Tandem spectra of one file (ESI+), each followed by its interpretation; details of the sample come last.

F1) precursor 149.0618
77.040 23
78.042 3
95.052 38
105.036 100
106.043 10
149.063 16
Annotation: Best ion formula, uncertain: C9H9O2+. This scan alone may not settle the call. Much of the strong signal is not assigned to this ion. Retention 4.0 min.

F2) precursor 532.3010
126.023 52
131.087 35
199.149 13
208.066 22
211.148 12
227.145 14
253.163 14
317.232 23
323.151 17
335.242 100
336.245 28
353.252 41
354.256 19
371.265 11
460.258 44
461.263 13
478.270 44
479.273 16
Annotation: Best ion formula, uncertain: C26H46NO8S+. Confidence 0.59. Retention 3.9 min.
Peaks:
  460.258 = C26H38NO4S+ (loss of H8O4)
  371.265 = C21H39O3S+ (loss of C5H7NO5)
  211.148 = C16H19+
  208.066 = C7H14NO4S+
  199.149 = C15H19+
  131.087 = C10H11+
  126.023 = C2H8NO3S+

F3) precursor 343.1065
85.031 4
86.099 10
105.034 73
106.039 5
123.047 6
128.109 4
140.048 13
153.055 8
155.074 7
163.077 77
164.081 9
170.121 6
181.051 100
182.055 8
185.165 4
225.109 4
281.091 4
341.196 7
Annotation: [M+H-H2O]+ of C15H20O10; a weak lead is COc1cc(C(=O)OCC2OC(O)C(O)C(O)C2O)cc(OC)c1O or something close to it. Confidence 0.51. Retention 3.3 min.
Chance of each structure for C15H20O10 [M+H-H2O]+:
  COc1cc(C(=O)OCC2OC(O)C(O)C(O)C2O)cc(OC)c1O: 30%
  Benzoic acid + 1O, 2MeO, O-Hex, COc1cc(C(=O)OC2OC(CO)C(O)C(O)C2O)cc(OC)c1O: 8%
  COc1cc(C(=O)OC2C(O)OC(CO)C(O)C2O)cc(OC)c1O: 5%
  COc1cc(C(=O)OC2C(O)C(O)OC(CO)C2O)cc(OC)c1O (in silico): 4%
  something else: 53%
Peaks:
  181.051 = C9H9O4+ (loss of C6H10O5)
  163.077 = C10H11O2+ (loss of C5H8O7)
  153.055 = C8H9O3+ (loss of C7H10O6)
  105.034 = C7H5O+

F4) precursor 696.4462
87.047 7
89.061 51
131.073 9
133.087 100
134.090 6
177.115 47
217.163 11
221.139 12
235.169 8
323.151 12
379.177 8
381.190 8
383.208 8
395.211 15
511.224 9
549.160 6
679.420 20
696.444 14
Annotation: Best ion formula, uncertain: C30H66NO16+. Confidence 0.82. Retention 3.6 min.
Peaks:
  696.444 = precursor
  679.420 = C30H63O16+ (loss of NH3)
  511.224 = C18H39O16+ (loss of C12H27N)
  379.177 = C20H27O7+
  323.151 = C17H23O6+
  235.169 = C15H23O2+
  221.139 = C10H21O5+
  133.087 = C6H13O3+
  89.061 = C4H9O2+

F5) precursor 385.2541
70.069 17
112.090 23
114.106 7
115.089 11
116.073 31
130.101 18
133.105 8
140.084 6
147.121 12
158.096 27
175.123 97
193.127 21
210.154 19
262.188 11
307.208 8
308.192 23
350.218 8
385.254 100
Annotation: Ion C17H33N6O4+, likely [M+H]+ of C17H32N6O4; structure open. Confidence 0.78. Retention 4.2 min.
Peaks:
  385.254 = precursor
  350.218 = C17H28N5O3+ (loss of H2O + NH3)
  307.208 = C11H27N6O4+ (loss of C6H6)
  262.188 = C10H24N5O3+ (loss of C7H9NO)
  175.123 = C11H15N2+
  158.096 = C11H12N+
  115.089 = C5H11N2O+

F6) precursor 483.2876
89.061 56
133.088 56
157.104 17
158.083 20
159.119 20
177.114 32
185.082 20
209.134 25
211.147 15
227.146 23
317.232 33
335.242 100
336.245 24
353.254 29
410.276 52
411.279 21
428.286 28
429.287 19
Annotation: Low-mass fragments fit 89.061 C4H9O2+. Possible markers: 89.061 (polyethylene glycol unit). Retention 3.9 min.

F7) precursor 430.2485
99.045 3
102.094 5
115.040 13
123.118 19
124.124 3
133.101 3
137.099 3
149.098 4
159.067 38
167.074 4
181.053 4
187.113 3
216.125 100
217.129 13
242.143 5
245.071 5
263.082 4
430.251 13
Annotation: [M+H]+ of C21H35NO8, probably COC(=O)CCC(=O)OCCN1C(C)(C)CC(OC(=O)CCC(=O)OC)CC1(C)C. Likely class: Carboxylic acids and derivatives. Confidence 0.76. Retention 3.5 min.
Chance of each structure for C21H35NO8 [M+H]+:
  COC(=O)CCC(=O)OCCN1C(C)(C)CC(OC(=O)CCC(=O)OC)CC1(C)C: 76%
  something else: 24%
Peaks:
  216.125 = C10H18NO4+
  159.067 = C7H11O4+ (*CCOC(=O)CCC(=O)OC)
  149.098 = C10H13O+
  123.118 = C9H15+
  115.040 = C5H7O3+ (*C(=O)CCC(=O)OC)

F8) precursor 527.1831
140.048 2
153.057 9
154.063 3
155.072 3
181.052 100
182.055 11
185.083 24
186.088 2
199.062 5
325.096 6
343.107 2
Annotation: [M+H]+ of C24H30O13; a weak lead is COc1cc(C(=O)OCC2OC(Oc3cc(OC)c(OC)c(OC)c3)C(O)C(O)C2O)cc(OC)c1O or something close to it. Confidence 0.53. Retention 3.7 min.
Chance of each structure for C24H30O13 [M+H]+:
  COc1cc(C(=O)OCC2OC(Oc3cc(OC)c(OC)c(OC)c3)C(O)C(O)C2O)cc(OC)c1O: 12%
  COc1cc(OC)c(OC2OC(COC(=O)c3cc(OC)c(O)c(OC)c3)C(O)C(O)C2O)c(OC)c1 (in silico): 4%
  something else: 84%
Peaks:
  325.096 = C15H17O8+
  199.062 = C9H11O5+
  185.083 = C9H13O4+
  181.052 = C9H9O4+
  153.057 = C8H9O3+

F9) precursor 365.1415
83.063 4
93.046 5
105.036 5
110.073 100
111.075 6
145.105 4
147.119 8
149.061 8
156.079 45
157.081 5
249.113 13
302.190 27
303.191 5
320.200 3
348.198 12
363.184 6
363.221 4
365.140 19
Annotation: [M+Na]+ of C20H22O5; a weak lead is Di(propylene glycol) dibenzoate, CC(COCC(C)OC(=O)c1ccccc1)OC(=O)c1ccccc1 or something close to it. This scan alone may not settle the call. Confidence 0.53. Retention 4.1 min.
Chance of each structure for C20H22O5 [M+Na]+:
  Di(propylene glycol) dibenzoate, CC(COCC(C)OC(=O)c1ccccc1)OC(=O)c1ccccc1: 10%
  3-(3-benzoyloxypropoxy)propyl benzoate, O=C(OCCCOCCCOC(=O)c1ccccc1)c1ccccc1: 5%
  2-(2-benzoyloxypropoxy)propyl benzoate, CC(COC(=O)c1ccccc1)OCC(C)OC(=O)c1ccccc1: 4%
  [2-(benzoyloxymethyl)-2-(hydroxymethyl)butyl] benzoate, CCC(CO)(COC(=O)c1ccccc1)COC(=O)c1ccccc1: 3%
  something else: 78%
Peaks:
  365.140 = precursor
  149.061 = C9H9O2+
  147.119 = C11H15+

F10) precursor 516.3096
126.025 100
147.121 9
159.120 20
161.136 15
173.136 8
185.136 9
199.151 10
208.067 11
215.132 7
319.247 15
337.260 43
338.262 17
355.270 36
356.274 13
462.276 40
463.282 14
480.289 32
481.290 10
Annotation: Best ion formula, uncertain: C26H47NO7P+. This scan alone may not settle the call. Confidence 0.67. Retention 4.3 min.
Chance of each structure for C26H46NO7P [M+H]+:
  N-(2-phosphonoethyl)cholamide, CC(CCC(=O)NCCP(=O)(O)O)C1CCC2C3C(O)CC4CC(O)CCC4(C)C3CC(O)C12C: 27%
  CCP(=O)(O)ONC(=O)CCC(C)C1CCC2C3C(O)CC4CC(O)CCC4(C)C3CC(O)C12C: 9%
  something else: 64%
Peaks:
  480.289 = C26H43NO5P+ (loss of 2 H2O)
  462.276 = C26H41NO4P+ (loss of 3 H2O)

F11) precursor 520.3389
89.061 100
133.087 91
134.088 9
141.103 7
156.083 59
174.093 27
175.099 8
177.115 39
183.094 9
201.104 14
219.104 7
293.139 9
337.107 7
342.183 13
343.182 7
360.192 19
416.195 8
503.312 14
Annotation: Best ion formula, uncertain: C22H50NO12+. Likely class: Organooxygen compounds. This scan alone may not settle the call. Confidence 0.89. Retention 3.2 min.
Peaks:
  503.312 = C22H47O12+ (loss of NH3)
  360.192 = C13H30NO10+ (loss of C9H20O2)
  174.093 = C11H12NO+
  156.083 = C11H10N+
  133.087 = C6H13O3+
  89.061 = C4H9O2+

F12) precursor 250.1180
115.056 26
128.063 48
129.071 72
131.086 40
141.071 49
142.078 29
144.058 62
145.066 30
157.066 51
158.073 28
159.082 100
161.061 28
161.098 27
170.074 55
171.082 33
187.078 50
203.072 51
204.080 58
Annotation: Best ion formula, uncertain: C14H17O4+. The selected precursor is its M+1 isotope peak. Confidence 0.87. Retention 3.1 min.

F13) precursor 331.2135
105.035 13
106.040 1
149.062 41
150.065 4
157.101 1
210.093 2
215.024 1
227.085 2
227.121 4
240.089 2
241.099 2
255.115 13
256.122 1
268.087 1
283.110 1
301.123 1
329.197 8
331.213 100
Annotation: Ranked ion formulas (unconfirmed): C18H27N4O2+, score 0.10. Retention 3.8 min.

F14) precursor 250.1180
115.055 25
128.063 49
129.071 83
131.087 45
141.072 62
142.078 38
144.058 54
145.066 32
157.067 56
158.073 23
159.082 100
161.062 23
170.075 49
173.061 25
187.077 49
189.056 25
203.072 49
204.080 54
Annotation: Best ion formula, uncertain: C14H17O4+. The selected precursor is its M+1 isotope peak. Confidence 0.75. Retention 3.3 min.

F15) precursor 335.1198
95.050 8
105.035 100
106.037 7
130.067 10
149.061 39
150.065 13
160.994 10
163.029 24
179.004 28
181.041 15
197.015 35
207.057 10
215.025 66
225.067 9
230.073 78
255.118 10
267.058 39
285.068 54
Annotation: Likely metal adduct ion. Confidence 0.66. Retention 3.8 min.

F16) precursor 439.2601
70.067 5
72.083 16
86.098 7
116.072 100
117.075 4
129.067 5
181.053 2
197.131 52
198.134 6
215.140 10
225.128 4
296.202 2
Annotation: Ion C21H35N4O6+, likely [M+H]+ of C21H34N4O6; structure open. This scan alone may not settle the call. Confidence 0.81. Retention 3.4 min.
Peaks:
  215.140 = C10H19N2O3+
  197.131 = C10H17N2O2+
  129.067 = C5H9N2O2+
  116.072 = C5H10NO2+
  86.098 = C5H12N+
  72.083 = C4H10N+
  70.067 = C4H8N+

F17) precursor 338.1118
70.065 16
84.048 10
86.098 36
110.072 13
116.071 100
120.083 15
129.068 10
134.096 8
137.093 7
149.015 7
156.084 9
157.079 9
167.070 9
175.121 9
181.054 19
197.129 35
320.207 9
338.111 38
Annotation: Low-mass fragments fit 116.071 C5H10NO2+, 86.098 C5H12N+, 70.065 C4H8N+. Possible markers: 86.098 (leucine or isoleucine immonium), 70.065 (proline immonium). Retention 3.2 min.

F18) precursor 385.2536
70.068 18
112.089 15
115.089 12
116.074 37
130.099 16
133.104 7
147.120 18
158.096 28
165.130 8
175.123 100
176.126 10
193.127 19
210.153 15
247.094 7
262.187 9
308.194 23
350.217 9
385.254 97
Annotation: Ion C17H33N6O4+, likely [M+H]+ of C17H32N6O4; structure open. Confidence 0.78. Retention 4.2 min.
Peaks:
  385.254 = precursor
  350.217 = C17H28N5O3+ (loss of H2O + NH3)
  262.187 = C10H24N5O3+ (loss of C7H9NO)
  175.123 = C11H15N2+
  158.096 = C11H12N+
  133.104 = C10H13+

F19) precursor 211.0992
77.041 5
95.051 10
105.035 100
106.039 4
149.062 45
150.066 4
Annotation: [M+H]+ of C11H14O4, probably 2-(2-Hydroxyethoxy)ethyl benzoate, O=C(OCCOCCO)c1ccccc1. Likely class: Benzene and substituted derivatives. Confidence 0.75. Retention 4.1 min.
Chance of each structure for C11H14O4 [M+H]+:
  2-(2-Hydroxyethoxy)ethyl benzoate, O=C(OCCOCCO)c1ccccc1: 75%
  something else: 25%
Peaks:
  149.062 = C9H9O2+ (*CCOC(=O)c1ccccc1)
  105.035 = C7H5O+ benzoyl
  95.051 = C6H7O+ (loss of C5H8O3)
  77.041 = C6H5+ phenyl

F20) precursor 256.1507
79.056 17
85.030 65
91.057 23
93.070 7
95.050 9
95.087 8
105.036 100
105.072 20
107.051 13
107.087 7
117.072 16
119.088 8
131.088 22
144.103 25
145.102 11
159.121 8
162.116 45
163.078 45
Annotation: Low-mass fragments fit 107.087 C8H11+, 95.087 C7H11+. Retention 4.4 min.

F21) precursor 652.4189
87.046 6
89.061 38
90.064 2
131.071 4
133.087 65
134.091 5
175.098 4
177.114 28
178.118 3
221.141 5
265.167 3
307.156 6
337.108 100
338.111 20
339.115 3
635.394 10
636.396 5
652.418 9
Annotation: Composition C28H62NO15+; not identified further. Likely class: Organooxygen compounds. Confidence 0.98. Retention 3.5 min.
Peaks:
  652.418 = precursor
  635.394 = C28H59O15+ (loss of NH3)
  307.156 = C17H23O5+
  221.141 = C10H21O5+
  177.114 = C8H17O4+
  133.087 = C6H13O3+
  131.071 = C6H11O3+
  89.061 = C4H9O2+
  87.046 = C4H7O2+

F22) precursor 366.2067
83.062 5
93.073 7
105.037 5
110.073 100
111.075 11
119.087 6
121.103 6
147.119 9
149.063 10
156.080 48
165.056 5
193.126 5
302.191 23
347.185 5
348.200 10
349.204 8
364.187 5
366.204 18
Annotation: Ion C18H28N3O5+, likely [M+H]+ of C18H27N3O5; structure open. Likely class: Carboxylic acids and derivatives. This scan alone may not settle the call. Confidence 0.82. Retention 4.0 min.
Peaks:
  366.204 = precursor
  165.056 = C9H9O3+
  156.080 = C11H10N+
  147.119 = C11H15+
  121.103 = C9H13+
  119.087 = C9H11+
  83.062 = C4H7N2+

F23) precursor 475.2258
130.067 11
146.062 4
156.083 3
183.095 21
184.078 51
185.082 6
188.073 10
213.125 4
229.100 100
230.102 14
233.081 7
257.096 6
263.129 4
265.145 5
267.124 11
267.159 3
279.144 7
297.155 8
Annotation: Best ion formula, uncertain: C23H31N4O7+. Confidence 0.66. Retention 3.8 min.
Peaks:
  297.155 = C13H21N4O4+ (loss of C10H10O3)
  188.073 = C11H10NO2+
  184.078 = C12H10NO+
  130.067 = C9H8N+

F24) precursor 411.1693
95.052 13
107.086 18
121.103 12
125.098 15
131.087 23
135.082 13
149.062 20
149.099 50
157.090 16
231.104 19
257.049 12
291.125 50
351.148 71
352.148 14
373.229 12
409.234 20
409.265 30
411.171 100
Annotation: Neutral losses: C2H4O2 to 351.148, C6H12O6 to 231.104. Low-mass fragments fit 121.103 C9H13+. Retention 4.4 min.

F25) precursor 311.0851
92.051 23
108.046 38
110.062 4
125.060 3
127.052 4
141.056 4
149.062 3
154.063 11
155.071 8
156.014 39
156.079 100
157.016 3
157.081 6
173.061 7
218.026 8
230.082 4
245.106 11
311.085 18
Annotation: Tentatively Sulfadimethoxine, COc1cc(NS(=O)(=O)c2ccc(N)cc2)nc(OC)n1 (C12H14N4O4S, [M+H]+). This scan alone may not settle the call. Confidence 0.61. Retention 3.9 min.
Chance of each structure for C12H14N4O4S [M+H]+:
  Sulfadimethoxine, COc1cc(NS(=O)(=O)c2ccc(N)cc2)nc(OC)n1: 61%
  sulphamoprine, COc1cc(OC)nc(NS(=O)(=O)c2ccc(N)cc2)n1: 7%
  Sulfadoxine, COc1ncnc(NS(=O)(=O)c2ccc(N)cc2)c1OC: 4%
  something else: 28%
Peaks:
  311.085 = precursor
  245.106 = C12H13N4O2+ (loss of H2O2S)
  156.014 = C6H6NO2S+ (loss of C6H9N3O2)
  155.071 = C8H11O3+ (loss of C4H4N4OS)
  141.056 = C7H9O3+ (loss of C5H6N4OS)
  108.046 = C6H6NO+
  92.051 = C6H6N+

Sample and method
Source: Homo sapiens
Acquired on: maXis
Preparation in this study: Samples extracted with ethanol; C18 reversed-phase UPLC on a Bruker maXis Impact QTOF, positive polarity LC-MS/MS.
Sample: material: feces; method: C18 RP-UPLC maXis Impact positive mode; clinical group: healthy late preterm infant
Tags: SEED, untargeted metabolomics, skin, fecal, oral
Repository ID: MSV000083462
